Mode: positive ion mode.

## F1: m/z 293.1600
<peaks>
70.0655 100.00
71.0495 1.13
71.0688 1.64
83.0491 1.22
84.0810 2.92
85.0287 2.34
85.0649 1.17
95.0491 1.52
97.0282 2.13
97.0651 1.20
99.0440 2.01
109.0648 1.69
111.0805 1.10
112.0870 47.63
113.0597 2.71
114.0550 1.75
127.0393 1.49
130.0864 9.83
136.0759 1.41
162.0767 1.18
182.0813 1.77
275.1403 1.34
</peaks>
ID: Ranked ion formulas (unconfirmed): C14H21N4O3+ (92% of fragment height). By mass alone: 112.0870 C5H10N3+, 70.0655 C4H8N+. Commonly read as 70.0655 (proline immonium), though other structures fit. Eluted at 0.7 min.

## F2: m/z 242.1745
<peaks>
58.0657 17.64 C3H8N+
70.0655 100.00 C4H8N+
71.0495 15.27 C4H7O+
84.0446 26.61 C4H6NO+
95.0493 20.57 C6H7O+
97.0649 15.12 C6H9O+
99.0441 26.51 C5H7O2+
107.0855 16.65 C8H11+
111.0443 20.74 C6H7O2+
112.0870 57.76
121.1012 16.10
123.0805 19.36
125.0963 15.23
155.0929 20.89
165.0907 18.23 C10H13O2+
167.1067 15.59 C10H15O2+
201.0438 17.68
206.1541 26.34 C13H20NO+
219.0551 17.71
224.1268 15.08
224.1646 60.40 C13H22NO2+
242.1750 95.36 C13H24NO3+ precursor
</peaks>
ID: Ion formula probably C13H24NO3+. This ion alone may not settle the call. Eluted at 0.7 min.

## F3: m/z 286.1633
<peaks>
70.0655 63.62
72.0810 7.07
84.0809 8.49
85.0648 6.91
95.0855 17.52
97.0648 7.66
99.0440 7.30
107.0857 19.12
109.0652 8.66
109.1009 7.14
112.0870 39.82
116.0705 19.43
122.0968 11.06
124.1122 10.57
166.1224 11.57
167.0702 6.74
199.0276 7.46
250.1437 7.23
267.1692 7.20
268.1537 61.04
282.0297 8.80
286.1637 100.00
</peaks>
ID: Losses from the precursor: H2O to 268.1537. By mass alone: 124.1122 C8H14N+, 122.0968 C8H12N+, 116.0705 C5H10NO2+, 112.0870 C5H10N3+, 109.1009 C8H13+, 107.0857 C8H11+, 95.0855 C7H11+, 84.0809 C5H10N+, 72.0810 C4H10N+, 70.0655 C4H8N+. Commonly read as 70.0655 (proline immonium), though other structures fit. Eluted at 0.7 min.

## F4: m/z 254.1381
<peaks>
70.0655 51.90 C4H8N+
84.0811 19.24 C5H10N+
99.0442 37.28 C5H7O2+
107.0855 8.69 C8H11+
112.0870 25.81
123.0804 8.56
124.0763 8.33 C7H10NO+
130.0975 9.84
140.0343 47.27 C6H6NO3+
148.1121 55.62 C10H14N+
156.1022 13.31 C8H14NO2+
158.0964 8.87 C11H12N+
166.0866 10.16 C9H12NO2+
175.1234 52.20
213.0435 11.69
218.1175 10.61 C13H16NO2+
230.9965 11.80
231.0543 12.23
235.1467 8.84
236.1276 31.67 C13H18NO3+
237.1601 26.56
254.1385 100.00 C13H20NO4+ precursor
</peaks>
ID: Ion formula probably C13H20NO4+. Eluted at 0.7 min.

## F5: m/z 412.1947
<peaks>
70.0656 3.88 C4H8N+
86.0965 1.66 C5H12N+
104.1074 4.32 C5H14NO+
112.0869 1.82
118.0866 2.60 C5H12NO2+
140.0686 2.02
167.0682 8.15
209.1266 4.97
225.1110 5.04
250.0817 1.67
250.1070 1.65 C13H16NO4+
250.1433 4.94 C14H20NO3+
251.0896 5.88
251.1251 18.30
259.0605 6.34
274.1438 1.73 C16H20NO3+
292.1198 2.31 C15H18NO5+
292.1512 24.71
304.1519 24.28
322.1623 18.32
357.1486 1.56
412.1969 100.00 C20H30NO8+ precursor
</peaks>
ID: Ion formula probably C20H30NO8+. Eluted at 0.7 min.

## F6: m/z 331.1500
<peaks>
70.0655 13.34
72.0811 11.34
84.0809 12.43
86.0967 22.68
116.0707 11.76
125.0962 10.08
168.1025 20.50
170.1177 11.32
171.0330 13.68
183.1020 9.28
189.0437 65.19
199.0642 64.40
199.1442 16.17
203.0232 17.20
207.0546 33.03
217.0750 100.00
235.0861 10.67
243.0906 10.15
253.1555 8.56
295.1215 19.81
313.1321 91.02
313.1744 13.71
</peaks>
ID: By mass alone: 116.0707 C5H10NO2+, 86.0967 C5H12N+, 84.0809 C5H10N+, 72.0811 C4H10N+, 70.0655 C4H8N+. Commonly read as 86.0967 (leucine or isoleucine immonium), though other structures fit. Eluted at 0.9 min.

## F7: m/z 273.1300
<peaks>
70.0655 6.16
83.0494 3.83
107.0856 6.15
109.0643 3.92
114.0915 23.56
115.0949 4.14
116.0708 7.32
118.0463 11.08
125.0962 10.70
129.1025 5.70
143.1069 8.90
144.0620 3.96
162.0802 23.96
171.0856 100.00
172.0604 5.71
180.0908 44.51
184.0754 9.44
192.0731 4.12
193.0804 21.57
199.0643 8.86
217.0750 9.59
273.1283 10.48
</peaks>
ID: By mass alone: 143.1069 C8H15O2+, 107.0856 C8H11+, 70.0655 C4H8N+. Eluted at 0.9 min.

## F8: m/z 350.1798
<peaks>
84.0810 100.00 C5H10N+
85.0287 57.67 C4H5O2+
86.0966 31.84 C5H12N+
99.0806 22.74 C6H11O+
107.0857 36.40 C8H11+
111.0806 31.05 C7H11O+
114.1278 50.44 C7H16N+
125.0962 32.57
127.0391 43.95 C6H7O3+
135.0806 27.88
142.1227 27.98 C8H16NO+
145.0497 31.10 C6H9O4+
153.0911 79.05 C9H13O2+
168.1385 26.68 C10H18NO+
170.1178 28.93 C9H16NO2+
171.1020 61.72 C9H15O3+
180.0868 34.33 C6H14NO5+
188.1282 86.47 C9H18NO3+
218.0668 26.93 C8H12NO6+
265.1909 84.42
266.1938 30.18
295.1995 27.42
</peaks>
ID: Ion C15H28NO8+, likely [M+H]+ of C15H27NO8; structure open. Eluted at 1.0 min.

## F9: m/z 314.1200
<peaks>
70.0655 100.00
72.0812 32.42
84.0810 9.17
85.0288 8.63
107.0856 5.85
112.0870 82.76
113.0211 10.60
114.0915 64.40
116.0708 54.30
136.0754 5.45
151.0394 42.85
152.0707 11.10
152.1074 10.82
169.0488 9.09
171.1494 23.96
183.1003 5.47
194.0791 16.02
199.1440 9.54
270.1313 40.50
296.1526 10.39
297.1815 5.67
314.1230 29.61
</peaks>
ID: Ranked ion formulas (unconfirmed): C10H24N3O4S2+ (91% of fragment height). Losses from the precursor: CO2 to 270.1313. By mass alone: 152.1074 C9H14NO+, 116.0708 C5H10NO2+, 114.0915 C6H12NO+, 112.0870 C5H10N3+, 107.0856 C8H11+, 85.0288 C4H5O2+, 84.0810 C5H10N+, 72.0812 C4H10N+, 70.0655 C4H8N+. Commonly read as 70.0655 (proline immonium), though other structures fit. Eluted at 1.1 min.

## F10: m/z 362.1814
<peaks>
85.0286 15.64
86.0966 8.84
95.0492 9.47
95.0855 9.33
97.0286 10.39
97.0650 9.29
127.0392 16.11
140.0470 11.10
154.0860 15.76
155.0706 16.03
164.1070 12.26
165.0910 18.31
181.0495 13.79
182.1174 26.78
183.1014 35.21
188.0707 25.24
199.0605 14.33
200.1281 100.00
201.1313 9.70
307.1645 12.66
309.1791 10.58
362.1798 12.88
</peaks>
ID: Ranked ion formulas (unconfirmed): C16H28NO8+ (96% of fragment height). Under C16H28NO8+: fragments: 200.1281 C10H18NO3+, 199.0605 C9H11O5+, 188.0707 C11H10NO2+, 183.1014 C10H15O3+, 182.1174 C10H16NO2+, 181.0495 C9H9O4+, 165.0910 C10H13O2+, 164.1070 C10H14NO+, 155.0706 C8H11O3+, 154.0860 C8H12NO2+, 127.0392 C6H7O3+, 97.0650 C6H9O+, 97.0286 C5H5O2+, 95.0855 C7H11+, 95.0492 C6H7O+, 85.0286 C4H5O2+. Losses from the precursor: C6H10O5 to 200.1281, C6H12O6 to 182.1174. Eluted at 1.1 min.

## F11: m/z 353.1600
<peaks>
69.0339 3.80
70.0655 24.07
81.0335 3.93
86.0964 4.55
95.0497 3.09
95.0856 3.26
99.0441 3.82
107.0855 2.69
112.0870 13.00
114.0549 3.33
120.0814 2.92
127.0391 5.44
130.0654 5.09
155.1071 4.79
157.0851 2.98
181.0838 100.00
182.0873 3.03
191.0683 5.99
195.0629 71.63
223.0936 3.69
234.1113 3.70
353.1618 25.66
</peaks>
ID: By mass alone: 130.0654 C9H8N+, 112.0870 C5H10N3+, 70.0655 C4H8N+. Commonly read as 70.0655 (proline immonium), though other structures fit. Eluted at 1.2 min.

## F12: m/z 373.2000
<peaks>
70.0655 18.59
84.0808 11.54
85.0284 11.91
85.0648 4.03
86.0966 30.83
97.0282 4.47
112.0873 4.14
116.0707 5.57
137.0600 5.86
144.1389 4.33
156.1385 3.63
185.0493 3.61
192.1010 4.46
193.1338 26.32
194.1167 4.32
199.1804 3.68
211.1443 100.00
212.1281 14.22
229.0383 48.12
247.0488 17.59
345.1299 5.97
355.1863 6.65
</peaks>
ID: By mass alone: 116.0707 C5H10NO2+, 86.0966 C5H12N+, 85.0284 C4H5O2+, 84.0808 C5H10N+, 70.0655 C4H8N+. Commonly read as 86.0966 (leucine or isoleucine immonium), 70.0655 (proline immonium), though other structures fit. Eluted at 1.4 min.

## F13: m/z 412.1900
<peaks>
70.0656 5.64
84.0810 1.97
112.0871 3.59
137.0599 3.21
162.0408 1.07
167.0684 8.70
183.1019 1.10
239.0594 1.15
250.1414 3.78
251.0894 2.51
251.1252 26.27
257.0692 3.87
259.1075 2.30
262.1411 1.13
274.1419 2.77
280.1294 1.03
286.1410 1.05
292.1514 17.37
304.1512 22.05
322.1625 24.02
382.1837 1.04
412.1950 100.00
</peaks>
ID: By mass alone: 84.0810 C5H10N+, 70.0656 C4H8N+. Commonly read as 70.0656 (proline immonium), though other structures fit. Eluted at 1.6 min.

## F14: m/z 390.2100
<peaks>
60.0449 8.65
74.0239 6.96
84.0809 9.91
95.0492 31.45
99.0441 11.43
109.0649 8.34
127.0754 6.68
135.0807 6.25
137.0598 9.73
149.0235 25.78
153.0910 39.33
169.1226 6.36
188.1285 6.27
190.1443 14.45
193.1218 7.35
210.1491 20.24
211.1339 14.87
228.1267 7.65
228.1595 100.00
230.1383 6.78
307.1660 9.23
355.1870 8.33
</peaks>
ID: Ranked ion formulas (unconfirmed): C18H32NO8+ (89% of fragment height); C16H33NNaO8+ (89% of fragment height). By mass alone: 169.1226 C10H17O2+, 109.0649 C7H9O+, 84.0809 C5H10N+, 74.0239 C2H4NO2+, 60.0449 C2H6NO+. Eluted at 1.6 min.

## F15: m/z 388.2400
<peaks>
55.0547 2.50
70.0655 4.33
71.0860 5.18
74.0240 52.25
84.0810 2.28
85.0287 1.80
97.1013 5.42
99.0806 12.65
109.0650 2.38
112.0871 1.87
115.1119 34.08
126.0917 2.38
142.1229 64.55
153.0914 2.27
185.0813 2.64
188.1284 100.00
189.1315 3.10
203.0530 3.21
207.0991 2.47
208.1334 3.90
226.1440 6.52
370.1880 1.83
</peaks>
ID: By mass alone: 142.1229 C8H16NO+, 115.1119 C7H15O+, 99.0806 C6H11O+, 97.1013 C7H13+, 74.0240 C2H4NO2+, 71.0860 C5H11+. Eluted at 1.6 min.

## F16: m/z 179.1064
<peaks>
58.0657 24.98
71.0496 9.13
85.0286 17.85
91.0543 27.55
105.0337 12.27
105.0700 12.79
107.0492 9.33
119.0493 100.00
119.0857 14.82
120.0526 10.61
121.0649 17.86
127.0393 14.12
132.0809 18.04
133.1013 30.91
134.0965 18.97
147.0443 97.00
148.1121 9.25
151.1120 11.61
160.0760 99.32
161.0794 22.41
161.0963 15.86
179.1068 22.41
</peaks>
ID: Ion formula C11H15O2+; adduct and structure open. Eluted at 1.6 min.

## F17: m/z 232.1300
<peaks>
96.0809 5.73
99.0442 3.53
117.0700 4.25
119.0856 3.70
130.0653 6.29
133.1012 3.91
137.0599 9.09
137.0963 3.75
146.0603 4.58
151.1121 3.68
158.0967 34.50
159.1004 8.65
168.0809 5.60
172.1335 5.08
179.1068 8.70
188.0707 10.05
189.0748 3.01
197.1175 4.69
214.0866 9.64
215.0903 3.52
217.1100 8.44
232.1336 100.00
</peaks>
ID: By mass alone: 151.1121 C10H15O+, 137.0963 C9H13O+, 119.0856 C9H11+, 99.0442 C5H7O2+, 96.0809 C6H10N+. Eluted at 1.9 min.

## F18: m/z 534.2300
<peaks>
70.0655 2.18
107.0493 2.29
119.0493 2.30
133.0648 3.04
135.0439 2.80
137.0599 100.00 C8H9O2+
138.0632 2.29
147.0442 5.43 C9H7O2+
149.0601 8.61 C9H9O2+
151.0757 3.04
161.0600 15.62 C10H9O2+
167.0706 10.23 C9H11O3+
179.0705 5.40 C10H11O3+
181.0503 2.31
193.0863 5.51 C11H13O3+
221.0599 2.74
265.0856 4.38 C17H13O3+
271.0965 35.18 C16H15O4+
273.1122 5.11 C16H17O4+
285.1122 9.16 C17H17O4+
297.1116 10.68 C18H17O4+
315.1225 9.86 C18H19O5+
</peaks>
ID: Ion C27H36NO10+, likely [M+NH4]+ of C27H32O10; structure open. Eluted at 2.2 min.
Structure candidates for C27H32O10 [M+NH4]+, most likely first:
  COc1cc(C(O)C(CO)Oc2ccc(C(O)C(CO)c3ccc(O)c(OC)c3)cc2OC)ccc1O 18%
  none of these 82%

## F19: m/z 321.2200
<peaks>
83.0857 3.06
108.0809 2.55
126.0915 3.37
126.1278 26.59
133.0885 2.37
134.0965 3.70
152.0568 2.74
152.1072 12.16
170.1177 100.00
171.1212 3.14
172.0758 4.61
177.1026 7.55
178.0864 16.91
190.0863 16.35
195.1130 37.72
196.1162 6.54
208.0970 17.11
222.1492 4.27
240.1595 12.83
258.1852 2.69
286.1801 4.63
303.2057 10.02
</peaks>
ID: By mass alone: 126.1278 C8H16N+. Eluted at 2.5 min.

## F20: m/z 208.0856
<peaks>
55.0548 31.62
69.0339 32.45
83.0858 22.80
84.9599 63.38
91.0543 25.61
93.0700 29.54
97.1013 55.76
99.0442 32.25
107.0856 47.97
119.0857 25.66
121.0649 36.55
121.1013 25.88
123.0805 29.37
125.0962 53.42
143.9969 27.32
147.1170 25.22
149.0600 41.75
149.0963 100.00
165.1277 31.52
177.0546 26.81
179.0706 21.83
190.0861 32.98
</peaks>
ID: By mass alone: 99.0442 C5H7O2+, 91.0543 C7H7+, 69.0339 C4H5O+, 55.0548 C4H7+. Commonly read as 91.0543 (benzyl or tropylium), though other structures fit. Eluted at 2.8 min.

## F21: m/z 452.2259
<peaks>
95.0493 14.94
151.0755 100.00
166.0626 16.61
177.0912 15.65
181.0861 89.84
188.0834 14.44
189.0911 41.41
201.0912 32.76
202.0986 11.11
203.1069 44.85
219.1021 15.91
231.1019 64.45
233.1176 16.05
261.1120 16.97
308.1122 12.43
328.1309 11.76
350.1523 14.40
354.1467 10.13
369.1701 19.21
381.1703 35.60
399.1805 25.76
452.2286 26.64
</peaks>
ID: Ranked ion formulas (unconfirmed): C23H34NO8+ (97% of fragment height). By mass alone: 95.0493 C6H7O+. Eluted at 3.1 min.

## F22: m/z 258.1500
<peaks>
67.0546 5.38 C5H7+
81.0701 8.30 C6H9+
83.0857 10.93 C6H11+
86.0602 20.10 C4H8NO+
93.0700 7.07 C7H9+
95.0856 20.35 C7H11+
104.0707 13.50 C4H10NO2+
107.0857 5.59 C8H11+
108.0809 10.42 C7H10N+
109.1012 9.60 C8H13+
111.0805 9.05 C7H11O+
119.0856 8.90 C9H11+
134.0964 5.28 C9H12N+
137.0598 16.72 C8H9O2+
137.0961 11.30 C9H13O+
152.0706 6.32 C8H10NO2+
155.1068 40.16 C9H15O2+
181.1012 10.58 C14H13+
209.0963 9.32 C15H13O+
216.1021 5.79 C13H14NO2+
243.1255 5.64 C15H17NO2+•
258.1486 100.00 C16H20NO2+ precursor
</peaks>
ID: Ion formula C16H20NO2+; adduct and structure open. This scan alone may not settle the call. Eluted at 3.1 min.

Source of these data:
Organism or sample type: Homo sapiens
MS platform: Q Exactive
Run details: extract: ethanol-water (9:1); method: C18 positive ESI, Q Exactive; material: feces; clinical group: healthy
Data set: Amerindians UrbanizationGradient
